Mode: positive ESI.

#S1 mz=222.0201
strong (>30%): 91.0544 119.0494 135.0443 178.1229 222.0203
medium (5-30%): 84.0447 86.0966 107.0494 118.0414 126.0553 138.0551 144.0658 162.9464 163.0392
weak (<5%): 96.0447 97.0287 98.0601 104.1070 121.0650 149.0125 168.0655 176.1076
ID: Tentative composition C5H13KNO4S+. A better scan would help confirm this. Much of the strong signal is not assigned to this ion. Eluted at 1.2 min.

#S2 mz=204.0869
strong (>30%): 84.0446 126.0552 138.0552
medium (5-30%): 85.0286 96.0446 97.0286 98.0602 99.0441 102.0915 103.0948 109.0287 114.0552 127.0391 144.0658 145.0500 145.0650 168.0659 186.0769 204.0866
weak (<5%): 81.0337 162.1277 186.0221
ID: [M+H-H2O]+ of C8H15NO6; probably N-acetylglucosamine, CC(=O)NC1C(O)OC(CO)C(O)C1O or a near isomer. Class: Organooxygen compounds. Eluted at 1.2 min.
Ranked candidates for C8H15NO6 [M+H-H2O]+: 44% N-acetylglucosamine, CC(=O)NC1C(O)OC(CO)C(O)C1O; 5% N-Acetyl-D-Mannosamine, CC(=O)NC(C=O)C(O)C(O)C(O)CO; 51% not listed
Peak assignments: 204.0866: precursor; 186.0769: C8H12NO4+ loss of H2O; 168.0659: C8H10NO3+ loss of 2 H2O; 145.0500: C6H9O4+ loss of C2H5NO; 144.0658: C6H10NO3+ loss of C2H4O2; 138.0552: C7H8NO2+ loss of CH6O3; 127.0391: C6H7O3+ loss of C2H7NO2; 126.0552: C6H8NO2+ loss of C2H6O3; 114.0552: C5H8NO2+ loss of C3H6O3; 109.0287: C6H5O2+ loss of C2H9NO3; 102.0915: C5H12NO+; 99.0441: C5H7O2+; 98.0602: C5H8NO+; 97.0286: C5H5O2+; 96.0446: C5H6NO+; 85.0286: C4H5O2+; 84.0446: C4H6NO+; 81.0337: C5H5O+

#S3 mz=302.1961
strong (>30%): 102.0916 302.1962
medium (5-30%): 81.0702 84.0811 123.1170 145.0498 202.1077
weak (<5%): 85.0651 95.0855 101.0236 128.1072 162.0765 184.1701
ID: [M+H]+ of C15H27NO5; a weak lead is CC1(C)CC(OC(=O)CCC(=O)O)CC(C)(C)N1CCO or something close to it. Eluted at 1.2 min.
Ranked candidates for C15H27NO5 [M+H]+: 30% CC1(C)CC(O)CC(C)(C)N1CCOC(=O)CCC(=O)O; 30% CC1(C)CC(OC(=O)CCC(=O)O)CC(C)(C)N1CCO; 40% not listed
Peak assignments: 302.1962: precursor; 202.1077: C9H16NO4+; 162.0765: C6H12NO4+; 145.0498: C6H9O4+; 128.1072: C7H14NO+; 123.1170: C9H15+; 102.0916: C5H12NO+; 84.0811: C5H10N+; 81.0702: C6H9+

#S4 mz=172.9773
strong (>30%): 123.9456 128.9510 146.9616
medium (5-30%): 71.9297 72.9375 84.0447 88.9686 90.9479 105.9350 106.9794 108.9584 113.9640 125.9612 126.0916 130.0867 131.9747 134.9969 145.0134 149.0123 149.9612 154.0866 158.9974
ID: Likely inorganic or metal-containing ion. Eluted at 1.3 min.

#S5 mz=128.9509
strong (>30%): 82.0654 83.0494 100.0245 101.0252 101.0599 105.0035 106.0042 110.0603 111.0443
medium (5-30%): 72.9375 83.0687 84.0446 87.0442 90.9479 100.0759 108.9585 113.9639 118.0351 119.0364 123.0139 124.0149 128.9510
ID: Likely inorganic or metal-containing ion. A better scan would help confirm this. Eluted at 1.3 min.

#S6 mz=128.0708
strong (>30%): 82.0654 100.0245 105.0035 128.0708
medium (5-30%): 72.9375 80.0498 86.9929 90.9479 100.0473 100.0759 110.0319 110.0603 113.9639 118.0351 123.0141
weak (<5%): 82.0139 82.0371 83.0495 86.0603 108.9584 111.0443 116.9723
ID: Ion formula C6H10NO2+; adduct and structure open. Eluted at 1.3 min.

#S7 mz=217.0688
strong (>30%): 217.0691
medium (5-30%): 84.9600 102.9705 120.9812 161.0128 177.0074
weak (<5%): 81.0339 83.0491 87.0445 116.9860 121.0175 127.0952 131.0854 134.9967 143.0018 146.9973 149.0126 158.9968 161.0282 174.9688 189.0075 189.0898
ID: Ion formula C7H14NaO6+; adduct and structure open. A better scan would help confirm this. Eluted at 1.3 min.

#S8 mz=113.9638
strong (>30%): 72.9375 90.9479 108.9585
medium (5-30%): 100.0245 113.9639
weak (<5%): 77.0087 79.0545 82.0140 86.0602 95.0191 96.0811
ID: Probably not a sample metabolite as such: iron adduct ion, FeC2H4NO+. Eluted at 1.3 min.

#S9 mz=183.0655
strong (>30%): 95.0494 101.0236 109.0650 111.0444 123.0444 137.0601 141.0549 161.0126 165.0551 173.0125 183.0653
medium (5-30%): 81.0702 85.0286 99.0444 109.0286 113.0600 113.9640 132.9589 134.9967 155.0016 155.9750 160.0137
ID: Ion formula C9H11O4+; adduct and structure open. Eluted at 1.3 min.
Peak assignments: 183.0653: precursor; 165.0551: C9H9O3+ loss of H2O; 141.0549: C7H9O3+ loss of C2H2O; 137.0601: C8H9O2+ loss of CH2O2; 123.0444: C7H7O2+ loss of C2H4O2; 113.0600: C6H9O2+ loss of C3H2O2; 111.0444: C6H7O2+ loss of C3H4O2; 109.0650: C7H9O+ loss of C2H2O3; 109.0286: C6H5O2+ loss of C3H6O2; 101.0236: C4H5O3+ loss of C5H6O; 99.0444: C5H7O2+ loss of C4H4O2; 95.0494: C6H7O+ loss of C3H4O3; 85.0286: C4H5O2+ loss of C5H6O2; 81.0702: C6H9+

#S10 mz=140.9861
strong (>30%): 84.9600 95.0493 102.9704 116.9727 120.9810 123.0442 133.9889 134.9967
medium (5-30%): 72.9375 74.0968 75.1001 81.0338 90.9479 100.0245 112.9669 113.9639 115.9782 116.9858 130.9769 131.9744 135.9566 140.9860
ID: Likely inorganic or metal-containing ion. Eluted at 1.4 min.

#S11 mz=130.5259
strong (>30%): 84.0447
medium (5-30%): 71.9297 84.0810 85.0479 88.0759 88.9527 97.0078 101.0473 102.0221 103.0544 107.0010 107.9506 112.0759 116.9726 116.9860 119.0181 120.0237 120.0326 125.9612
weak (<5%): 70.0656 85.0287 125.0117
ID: No confident formula. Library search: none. Eluted at 1.4 min.

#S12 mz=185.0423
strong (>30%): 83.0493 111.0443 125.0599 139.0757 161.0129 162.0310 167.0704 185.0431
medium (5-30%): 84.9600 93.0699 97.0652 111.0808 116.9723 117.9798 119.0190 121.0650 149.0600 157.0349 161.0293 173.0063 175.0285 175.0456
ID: Tentative composition C6H10NaO5+. A better scan would help confirm this. Much of the strong signal is not assigned to this ion. Eluted at 1.4 min.

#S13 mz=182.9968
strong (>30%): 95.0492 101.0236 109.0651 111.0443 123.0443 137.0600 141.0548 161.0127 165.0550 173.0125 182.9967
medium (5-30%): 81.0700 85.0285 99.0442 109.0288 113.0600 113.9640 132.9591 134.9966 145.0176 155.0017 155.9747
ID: Neutral losses: CO to 155.0017. Small ions: 109.0288 C6H5O2+, 101.0236 C4H5O3+, 85.0285 C4H5O2+. No confident formula. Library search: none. Eluted at 1.4 min.

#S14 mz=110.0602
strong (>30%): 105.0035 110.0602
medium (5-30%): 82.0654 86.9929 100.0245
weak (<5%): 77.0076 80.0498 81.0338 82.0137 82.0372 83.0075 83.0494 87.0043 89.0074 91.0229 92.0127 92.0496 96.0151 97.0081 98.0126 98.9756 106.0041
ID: Ion formula C6H8NO+; adduct and structure open. Eluted at 1.4 min.

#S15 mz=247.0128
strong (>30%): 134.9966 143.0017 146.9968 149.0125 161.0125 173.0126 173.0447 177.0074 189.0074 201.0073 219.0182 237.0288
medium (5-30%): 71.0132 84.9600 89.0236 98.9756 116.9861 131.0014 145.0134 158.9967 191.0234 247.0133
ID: Likely metal adduct ion. Eluted at 1.4 min.

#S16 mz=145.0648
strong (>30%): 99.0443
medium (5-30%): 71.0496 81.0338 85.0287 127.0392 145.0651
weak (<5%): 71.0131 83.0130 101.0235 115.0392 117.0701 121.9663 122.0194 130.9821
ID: Tentative composition C10H9O+. The call may need more than this one scan. Much of the strong signal is not assigned to this ion. Eluted at 1.4 min.

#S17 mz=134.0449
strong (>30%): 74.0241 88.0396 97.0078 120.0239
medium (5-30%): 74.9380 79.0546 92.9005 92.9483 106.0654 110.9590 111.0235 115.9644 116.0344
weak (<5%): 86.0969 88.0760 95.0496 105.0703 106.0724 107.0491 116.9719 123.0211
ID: [M+H]+ of C4H7NO4; best candidate, uncertain: Aspartic acid, NC(CC(=O)O)C(=O)O. Eluted at 1.5 min.

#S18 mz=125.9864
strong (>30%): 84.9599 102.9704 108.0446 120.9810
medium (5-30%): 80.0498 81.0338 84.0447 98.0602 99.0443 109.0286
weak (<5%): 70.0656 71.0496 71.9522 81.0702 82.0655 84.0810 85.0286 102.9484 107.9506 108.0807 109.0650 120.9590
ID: Probably not a sample metabolite as such: calcium adduct ion, CaC3H4NO2+. Eluted at 1.6 min.

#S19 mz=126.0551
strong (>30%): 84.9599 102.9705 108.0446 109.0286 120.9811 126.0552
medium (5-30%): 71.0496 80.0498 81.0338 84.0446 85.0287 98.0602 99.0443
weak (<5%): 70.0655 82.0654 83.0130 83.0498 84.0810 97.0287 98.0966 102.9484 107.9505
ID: Likely formula C6H7NO2 ([M+H]+, ion C6H8NO2+). Eluted at 1.6 min.
Ranked candidates for C6H7NO2 [M+H]+: 10% 4-Aminocatechol, Nc1ccc(O)c(O)c1; 5% aminohydroquinone, Nc1cc(O)ccc1O; 85% not listed
Peak assignments: 126.0552: precursor; 109.0286: C6H5O2+ loss of NH3; 108.0446: C6H6NO+ loss of H2O; 99.0443: C5H7O2+ loss of HCN; 98.0602: C5H8NO+ loss of CO; 85.0287: C4H5O2+ loss of C2H3N; 84.0446: C4H6NO+ loss of C2H2O; 81.0338: C5H5O+ loss of CH3NO; 80.0498: C5H6N+ loss of CH2O2; 71.0496: C4H7O+ loss of C2HNO; 70.0655: C4H8N+ loss of C2O2

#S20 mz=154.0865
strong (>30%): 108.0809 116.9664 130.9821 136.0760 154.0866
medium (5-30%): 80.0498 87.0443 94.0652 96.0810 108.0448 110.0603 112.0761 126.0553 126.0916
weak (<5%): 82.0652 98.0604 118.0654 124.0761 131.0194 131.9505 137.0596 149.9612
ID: Ion formula C8H12NO2+; adduct and structure open. Eluted at 1.6 min.

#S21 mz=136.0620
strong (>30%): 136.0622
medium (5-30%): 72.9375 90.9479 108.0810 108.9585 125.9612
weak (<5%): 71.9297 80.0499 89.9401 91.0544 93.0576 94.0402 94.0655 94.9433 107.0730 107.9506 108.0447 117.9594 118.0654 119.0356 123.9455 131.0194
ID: Tentative composition C5H6N5+. Eluted at 1.7 min.

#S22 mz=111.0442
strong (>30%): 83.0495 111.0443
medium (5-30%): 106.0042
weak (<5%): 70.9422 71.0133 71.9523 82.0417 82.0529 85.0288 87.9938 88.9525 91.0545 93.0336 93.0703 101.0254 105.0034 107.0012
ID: Likely formula C6H6O2 ([M+H]+, ion C6H7O2+). Eluted at 1.7 min.
Ranked candidates for C6H6O2 [M+H]+: 9% Hydroquinone, Oc1ccc(O)cc1; 6% Resorcinol, Oc1cccc(O)c1; 6% Catechol, Oc1ccccc1O; 4% 5-Methylfurfural, Cc1ccc(C=O)o1; 75% not listed
Peak assignments: 111.0443: precursor; 93.0336: C6H5O+ loss of H2O; 85.0288: C4H5O2+ loss of C2H2; 83.0495: C5H7O+ loss of CO

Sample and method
Sample origin: Solanum lycopersicum
Instrument: Q Exactive
Sample: method: Scherzo column, positive ESI, Q Exactive; extract: moist swab (50% ethanol); material: Surface
Dataset: Tomato Endophyte Positive Mode
Tags: Tomato, Endophyte
